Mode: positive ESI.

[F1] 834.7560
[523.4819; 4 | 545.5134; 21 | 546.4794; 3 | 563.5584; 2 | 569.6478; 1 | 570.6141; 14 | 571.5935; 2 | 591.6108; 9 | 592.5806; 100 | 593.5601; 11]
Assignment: Tentative composition C52H100NO6+. This scan alone may not settle the call. (p = 0.72). RT = 1675 s.
Assigned peaks: 591.6108 = C40H79O2+

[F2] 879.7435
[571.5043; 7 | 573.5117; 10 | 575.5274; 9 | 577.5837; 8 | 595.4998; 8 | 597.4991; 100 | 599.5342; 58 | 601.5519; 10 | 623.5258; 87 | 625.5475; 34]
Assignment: Tentative composition C55H100NaO6+. This scan alone may not settle the call. RT = 1676 s

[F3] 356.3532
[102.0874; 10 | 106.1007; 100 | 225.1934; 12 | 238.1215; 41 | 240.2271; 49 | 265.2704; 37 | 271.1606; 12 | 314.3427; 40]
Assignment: C22H46NO2+; most likely C22H45NO2 as [M+H]+. No structure assigned. Much of the strong signal is not assigned to this ion. RT = 1676 s

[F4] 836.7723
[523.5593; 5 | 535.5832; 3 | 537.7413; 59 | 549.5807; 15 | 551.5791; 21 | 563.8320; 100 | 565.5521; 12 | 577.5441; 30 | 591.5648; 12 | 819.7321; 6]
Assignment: Tentative composition C52H102NO6+. This scan alone may not settle the call. Much of the strong signal is not assigned to this ion. RT = 1681 s

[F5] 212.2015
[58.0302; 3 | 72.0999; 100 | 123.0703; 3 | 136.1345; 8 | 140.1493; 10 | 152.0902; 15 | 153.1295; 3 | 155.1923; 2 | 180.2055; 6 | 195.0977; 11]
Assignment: Tentative composition C13H26NO+. This scan alone may not settle the call. Much of the strong signal is not assigned to this ion. RT = 1682 s

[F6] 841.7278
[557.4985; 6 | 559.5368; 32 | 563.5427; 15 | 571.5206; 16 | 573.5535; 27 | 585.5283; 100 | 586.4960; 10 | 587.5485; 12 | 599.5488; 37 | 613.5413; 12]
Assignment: Ion formula C52H98NaO6+; adduct and structure open. This scan alone may not settle the call. RT = 1684 s

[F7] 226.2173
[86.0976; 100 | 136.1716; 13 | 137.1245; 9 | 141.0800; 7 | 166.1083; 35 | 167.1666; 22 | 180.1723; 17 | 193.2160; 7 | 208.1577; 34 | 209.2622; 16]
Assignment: Tentative composition C14H28NO+. This scan alone may not settle the call. (p = 0.77). RT = 1686 s.
Assigned peaks: 86.0976 = C5H12N+

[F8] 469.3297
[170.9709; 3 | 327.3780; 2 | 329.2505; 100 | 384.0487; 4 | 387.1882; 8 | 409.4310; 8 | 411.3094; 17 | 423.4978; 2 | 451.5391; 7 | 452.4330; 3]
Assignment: Tentative composition C28H46NaO4+. This scan alone may not settle the call. RT = 1688 s

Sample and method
Sample origin: Homo sapiens
MS platform: LTQ Orbitrap Velos
Treatment: viral protein NSP9 plasmid
Strain: HEK293T
Time: 48 h
Material: cells
Study: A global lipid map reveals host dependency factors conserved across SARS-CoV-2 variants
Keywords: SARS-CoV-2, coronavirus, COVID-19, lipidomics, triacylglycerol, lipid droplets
